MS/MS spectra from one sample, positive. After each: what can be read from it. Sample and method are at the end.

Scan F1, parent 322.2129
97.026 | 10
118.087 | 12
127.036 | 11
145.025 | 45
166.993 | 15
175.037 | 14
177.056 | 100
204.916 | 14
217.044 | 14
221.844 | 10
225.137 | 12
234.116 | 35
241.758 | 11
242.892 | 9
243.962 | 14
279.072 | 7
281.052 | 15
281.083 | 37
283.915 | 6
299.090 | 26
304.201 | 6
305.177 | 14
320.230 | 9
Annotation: Tentative composition C17H28N3O3+. Much of the strong signal is not assigned to this ion. RT = 1.4 min

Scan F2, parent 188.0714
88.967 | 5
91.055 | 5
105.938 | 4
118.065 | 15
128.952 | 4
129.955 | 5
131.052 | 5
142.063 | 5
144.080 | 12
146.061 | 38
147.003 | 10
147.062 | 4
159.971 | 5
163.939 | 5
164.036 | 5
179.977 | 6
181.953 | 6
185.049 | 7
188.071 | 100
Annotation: Ion formula C11H10NO2+; adduct and structure open. RT = 1.4 min

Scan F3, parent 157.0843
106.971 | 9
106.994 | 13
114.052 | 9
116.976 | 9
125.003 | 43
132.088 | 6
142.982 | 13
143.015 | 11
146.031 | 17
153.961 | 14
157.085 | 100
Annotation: Tentative composition C6H14NaO3+. This ion alone may not settle the call. Much of the strong signal is not assigned to this ion. RT = 1.4 min

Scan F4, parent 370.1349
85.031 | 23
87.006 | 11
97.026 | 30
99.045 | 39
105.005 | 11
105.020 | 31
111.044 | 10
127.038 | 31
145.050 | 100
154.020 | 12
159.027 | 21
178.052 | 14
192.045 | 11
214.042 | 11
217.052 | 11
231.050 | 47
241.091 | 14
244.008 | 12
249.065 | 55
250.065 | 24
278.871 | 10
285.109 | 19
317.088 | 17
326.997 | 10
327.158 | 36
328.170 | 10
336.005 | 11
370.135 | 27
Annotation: Tentative composition C13H24NO11+. RT = 1.4 min

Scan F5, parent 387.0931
117.036 | 4
127.036 | 3
134.037 | 2
145.028 | 16 = C9H5O2+
149.061 | 2
177.055 | 100 = C10H9O3+
178.058 | 15
352.996 | 2
Annotation: Ion C16H19O11+, likely [M+H]+ of C16H18O11; structure open. A better scan would help confirm this. RT = 1.7 min.
Possible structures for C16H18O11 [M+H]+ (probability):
  O-Feruloylgalactaric acid, COc1cc(C=CC(=O)OC(C(=O)O)C(O)C(O)C(O)C(=O)O)ccc1O: 0.30
  none of these: 0.70

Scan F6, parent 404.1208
85.029 | 5 = C4H5O2+
105.016 | 5
117.032 | 3
127.041 | 22
128.045 | 3
145.029 | 23 = C9H5O2+
145.049 | 8 = C6H9O4+
147.029 | 3
149.061 | 7
162.023 | 3
163.059 | 4
177.054 | 100 = C10H9O3+
178.043 | 4
178.056 | 5
191.079 | 3
218.074 | 3
232.061 | 3
234.078 | 3
235.063 | 3
240.036 | 3
249.064 | 3
259.112 | 3
292.082 | 3
303.030 | 4
335.990 | 3
338.880 | 3
344.021 | 3
363.885 | 5
Annotation: Tentative composition C16H22NO11+. RT = 1.7 min

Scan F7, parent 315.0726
95.048 | 4 = C6H7O+
101.024 | 7 = C4H5O3+
105.032 | 75 = C7H5O+
106.036 | 7
120.038 | 9
123.028 | 8 = C3H7O5+
124.046 | 7
147.031 | 17
149.060 | 100 = C9H9O2+
150.070 | 5
159.077 | 6
193.035 | 6 = C6H9O7+
201.078 | 7
210.995 | 5
219.984 | 6
227.104 | 6
230.984 | 7
251.055 | 6 = C12H11O6+ (CH2O2 + H2O lost)
257.073 | 4
257.111 | 6
259.101 | 10
279.048 | 15 = C13H11O7+ (2 H2O lost)
297.062 | 5 = C13H13O8+ (H2O lost)
297.254 | 11
310.061 | 7
313.098 | 7
313.164 | 8
315.068 | 7 = C13H15O9+ (precursor)
Annotation: Tentative composition C13H15O9+. This ion alone may not settle the call. RT = 1.8 min

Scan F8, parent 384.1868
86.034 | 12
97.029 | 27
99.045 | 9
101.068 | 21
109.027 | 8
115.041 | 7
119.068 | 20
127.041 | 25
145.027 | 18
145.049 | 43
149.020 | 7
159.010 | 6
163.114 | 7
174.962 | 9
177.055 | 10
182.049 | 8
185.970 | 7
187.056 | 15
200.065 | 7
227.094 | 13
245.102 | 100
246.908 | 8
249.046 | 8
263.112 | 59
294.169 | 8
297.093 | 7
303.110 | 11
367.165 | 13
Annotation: Tentative composition C15H30NO10+. RT = 1.9 min

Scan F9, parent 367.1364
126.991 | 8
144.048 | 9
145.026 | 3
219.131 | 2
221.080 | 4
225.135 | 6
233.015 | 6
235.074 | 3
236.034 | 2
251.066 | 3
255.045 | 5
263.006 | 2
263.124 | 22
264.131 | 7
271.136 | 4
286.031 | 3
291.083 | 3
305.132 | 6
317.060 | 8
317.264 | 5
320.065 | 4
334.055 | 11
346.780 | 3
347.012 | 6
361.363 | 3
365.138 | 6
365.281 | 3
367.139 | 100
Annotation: Ion formula C16H24NaO8+; adduct and structure open. A better scan would help confirm this. RT = 2.0 min

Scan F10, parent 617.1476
112.941 | 4
195.826 | 5
223.131 | 5
231.078 | 4 = C15H12NaO+
271.083 | 4 = C12H15O7+
321.081 | 6
341.046 | 4 = C12H14NaO10+
375.094 | 4 = C15H19O11+
377.056 | 4
379.069 | 6
406.079 | 5
413.045 | 7 = C18H14NaO10+
437.081 | 4 = C21H18NaO9+
441.045 | 8 = C19H14NaO11+
456.107 | 5
457.106 | 5 = C21H22NaO10+
479.093 | 10
497.098 | 19
498.101 | 5
509.106 | 9
528.112 | 6
581.122 | 12
595.163 | 5
599.137 | 19 = C27H28NaO14+ (H2O lost)
600.146 | 11
604.054 | 4
614.141 | 4
617.146 | 100 = C27H30NaO15+ (precursor)
Annotation: [M+Na]+ of C27H30O15; probably Vicenin 2, O=c1cc(-c2ccc(O)cc2)oc2c(C3OC(CO)C(O)C(O)C3O)c(O)c(C3OC(CO)C(O)C(O)C3O)c(O)c12 or a near isomer. RT = 2.1 min.
Possible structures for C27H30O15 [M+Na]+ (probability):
  Vicenin 2, O=c1cc(-c2ccc(O)cc2)oc2c(C3OC(CO)C(O)C(O)C3O)c(O)c(C3OC(CO)C(O)C(O)C3O)c(O)c12: 0.44
  O=c1c(-c2ccc(O)cc2)coc2c(C3OC(CO)C(O)C(O)C3O)c(O)c(C3OC(CO)C(O)C(O)C3O)c(O)c12: 0.26
  chrysoeriol C-hexoside-C-pentoside, COc1cc(-c2cc(=O)c3c(O)cc(O)c(C4OC(CO)C(O)C(O)C4O)c3o2)cc(C2OC(O)C(O)C2CO)c1O: 0.06
  O=c1c(C2OC(CO)C(O)C(O)C2O)c(-c2ccc(O)cc2)oc2c(C3OC(CO)C(O)C(O)C3O)c(O)cc(O)c12: 0.05
  O=C(C=Cc1ccc(O)cc1)C1=C(O)C2=C(OC3C2OC(CO)C(O)C3O)C(O)(C2OC(CO)C(O)C(O)C2O)C1=O: 0.04
  none of these: 0.15

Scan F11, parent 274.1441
86.952 | 2
143.070 | 2 = C7H11O3+
144.083 | 4
154.996 | 2
160.080 | 2
172.079 | 10
174.103 | 2
176.072 | 2 = C10H10NO2+ (C6H10O lost)
195.000 | 2
198.091 | 2 = C13H12NO+ (C3H8O2 lost)
200.074 | 3
202.086 | 28 = C12H12NO2+ (C4H8O lost)
203.086 | 5 = C16H11+ (H9NO3 lost)
210.950 | 2
211.066 | 3
216.099 | 1
224.111 | 4
225.106 | 3
226.090 | 9
227.089 | 1
228.194 | 1
229.085 | 5 = C14H13O3+ (C2H7N lost)
230.116 | 2 = C14H16NO2+ (C2H4O lost)
232.097 | 2 = C13H14NO3+ (C3H6 lost)
240.099 | 3 = C15H14NO2+ (CH6O lost)
256.133 | 22 = C16H18NO2+ (H2O lost)
257.139 | 3
274.144 | 100 = C16H20NO3+ (precursor)
Annotation: Ion C16H20NO3+, likely [M+H]+ of C16H19NO3; structure open. Class: Quinolines and derivatives. RT = 2.1 min.
Possible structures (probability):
  COc1c(CC2OC2(C)C)c(=O)n(C)c2ccccc12 as [M+H]+: 0.14
  Edulinine, COc1c(CC(O)C(C)(C)O)c(=O)n(C)c2ccccc12 as [M+H-H2O]+: 0.11
  Orijanone, COc1c(CC(=O)C(C)C)c(=O)n(C)c2ccccc12 as [M+H]+: 0.11
  COc1c2c(nc3c(C)cccc13)OC(C(C)(C)O)C2 as [M+H]+ (in silico): 0.06
  none of these: 0.58

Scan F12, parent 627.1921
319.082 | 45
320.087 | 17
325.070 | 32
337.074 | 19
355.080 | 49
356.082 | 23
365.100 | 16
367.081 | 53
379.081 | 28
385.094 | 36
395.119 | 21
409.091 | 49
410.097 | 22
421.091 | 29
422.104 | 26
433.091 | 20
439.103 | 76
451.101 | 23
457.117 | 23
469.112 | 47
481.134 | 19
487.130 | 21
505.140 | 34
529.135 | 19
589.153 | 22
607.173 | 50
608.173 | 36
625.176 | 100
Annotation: Ion formula C28H35O16+; adduct and structure open. A better scan would help confirm this. RT = 2.1 min

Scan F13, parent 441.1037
83.054 | 4
125.060 | 2
127.043 | 3
133.032 | 6
165.056 | 3
178.027 | 11
179.025 | 5
185.025 | 2
193.048 | 100 = C10H9O4+
194.056 | 16
194.141 | 3
213.035 | 3
214.059 | 3
223.042 | 3
228.076 | 4
235.062 | 4
259.100 | 4
276.129 | 2
289.045 | 3
295.087 | 4
328.842 | 3
355.070 | 4
379.104 | 3
409.481 | 5
417.861 | 2
423.165 | 5
434.092 | 3
439.260 | 5
Annotation: Tentative composition C19H21O12+. A better scan would help confirm this. RT = 2.3 min

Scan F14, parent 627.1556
109.027 | 3
145.050 | 9 = C6H9O4+
151.026 | 4
233.048 | 4
284.117 | 3
301.110 | 3
303.050 | 100 = C15H11O7+
304.013 | 4
304.055 | 27
305.053 | 4
326.060 | 3
363.099 | 3
411.218 | 4
464.129 | 3
465.052 | 3
465.109 | 18
478.554 | 3
523.117 | 4
529.629 | 3
536.806 | 4
538.134 | 3
545.648 | 3
564.145 | 3
570.540 | 3
603.532 | 3
624.036 | 4
625.066 | 3
625.191 | 4
Annotation: Ion C27H31O17+, likely [M+H]+ of C27H30O17; structure open. RT = 2.3 min.
Possible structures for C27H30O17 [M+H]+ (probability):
  q-Gal-glu, O=c1c(OC2OC(CO)C(O)C(O)C2O)c(-c2ccc(O)c(O)c2)oc2cc(OC3OC(CO)C(O)C(O)C3O)cc(O)c12: 0.41
  Quercetin-3,4'-O-di-beta-glucoside, O=c1c(OC2OC(CO)C(O)C(O)C2O)c(-c2ccc(OC3OC(CO)C(O)C(O)C3O)c(O)c2)oc2cc(O)cc(O)c12: 0.08
  Linocinamarin, O=c1c(OC2OC(CO)C(O)C(O)C2O)c(-c2ccc(O)cc2)oc2c(OC3OC(CO)C(O)C(O)C3O)c(O)cc(O)c12: 0.07
  Quercetin 3-gentiobioside, O=c1c(OC2OC(COC3OC(CO)C(O)C(O)C3O)C(O)C(O)C2O)c(-c2ccc(O)c(O)c2)oc2cc(O)cc(O)c12: 0.04
  none of these: 0.40

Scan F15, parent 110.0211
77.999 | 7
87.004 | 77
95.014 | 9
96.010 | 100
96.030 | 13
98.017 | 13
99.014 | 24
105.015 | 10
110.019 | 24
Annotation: Likely magnesium adduct ion: MgC2H4N3O+. A better scan would help confirm this. RT = 2.4 min

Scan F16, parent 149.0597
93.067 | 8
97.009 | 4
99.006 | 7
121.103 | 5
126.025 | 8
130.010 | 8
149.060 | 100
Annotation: Tentative composition C9H9O2+. A better scan would help confirm this. RT = 2.4 min

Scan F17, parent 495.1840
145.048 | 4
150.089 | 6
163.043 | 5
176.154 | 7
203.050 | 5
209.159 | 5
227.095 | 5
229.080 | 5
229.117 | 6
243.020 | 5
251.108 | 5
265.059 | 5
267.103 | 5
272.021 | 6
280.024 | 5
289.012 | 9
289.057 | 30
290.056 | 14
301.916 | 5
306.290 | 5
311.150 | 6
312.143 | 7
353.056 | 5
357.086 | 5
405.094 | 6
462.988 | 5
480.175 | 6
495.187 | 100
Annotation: Ion formula C22H32NaO11+; adduct and structure open. A better scan would help confirm this. RT = 2.4 min

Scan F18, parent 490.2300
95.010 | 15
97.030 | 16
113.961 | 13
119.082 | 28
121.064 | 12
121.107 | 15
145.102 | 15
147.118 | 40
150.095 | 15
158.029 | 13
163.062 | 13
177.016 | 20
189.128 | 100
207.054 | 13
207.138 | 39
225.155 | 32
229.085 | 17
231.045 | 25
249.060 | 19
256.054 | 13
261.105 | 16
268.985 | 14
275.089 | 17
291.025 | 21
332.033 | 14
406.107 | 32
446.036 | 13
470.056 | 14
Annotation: Tentative composition C22H36NO11+. A better scan would help confirm this. RT = 2.4 min

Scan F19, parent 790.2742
95.856 | 4
129.058 | 10
147.061 | 8
153.019 | 7 = C7H5O4+
173.853 | 5
177.055 | 16 = C10H9O3+
179.040 | 5
219.025 | 5
219.103 | 4 = C13H15O3+
243.031 | 5
264.060 | 4
285.074 | 5 = C16H13O5+
303.088 | 100 = C16H15O6+
304.090 | 7
317.071 | 16 = C9H17O12+
331.101 | 4 = C14H19O9+
345.097 | 13 = C18H17O7+
413.123 | 4 = C22H21O8+
427.099 | 4
449.078 | 4
449.142 | 17 = C22H25O10+
450.147 | 13 = C14H28NO15+
465.140 | 20 = C22H25O11+
466.145 | 11
569.665 | 4
611.202 | 38 = C21H39O20+
612.199 | 14 = C20H38NO20+
633.186 | 7 = C23H37O20+
Annotation: Tentatively COc1cc(C2CC(=O)c3c(O)cc(OC4OC(CO)C(O)C(O)C4O)cc3O2)ccc1OC1OC(COC2OC(C)C(O)C(O)C2O)C(O)C(O)C1O or a related isomer (C34H44O20, [M+NH4]+). RT = 2.4 min.
Possible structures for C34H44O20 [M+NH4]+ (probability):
  alpha-Glucosyl Hesperidin, COc1ccc(C2CC(=O)c3c(O)cc(OC4OC(COC5OC(C)C(O)C(O)C5O)C(OC5OC(CO)C(O)C(O)C5O)C(O)C4O)cc3O2)cc1O: 0.30
  COc1cc(C2CC(=O)c3c(O)cc(OC4OC(CO)C(O)C(O)C4O)cc3O2)ccc1OC1OC(COC2OC(C)C(O)C(O)C2O)C(O)C(O)C1O: 0.12
  COc1ccc(C2CC(=O)c3c(O)cc(OC4OC(COC5OC(C)C(O)C(O)C5O)C(O)C(O)C4OC4OC(CO)C(O)C(O)C4O)cc3O2)cc1O: 0.05
  COc1ccc(C2CC(=O)c3c(cc(OC4OC(CO)C(O)C(O)C4OC4OC(C)C(O)C(O)C4O)cc3OC3OC(CO)C(O)C(O)C3O)O2)cc1O (in silico): 0.03
  none of these: 0.50

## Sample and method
Organism: Citrus sinensis
MS platform: maXis 4G
Preparation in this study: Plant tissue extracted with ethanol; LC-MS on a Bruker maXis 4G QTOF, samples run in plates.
Hlb disease rating: 4.5
Health: Sick
Genotype: rootstock: Swingle
Material: Leaf
Strain: Valencia
Data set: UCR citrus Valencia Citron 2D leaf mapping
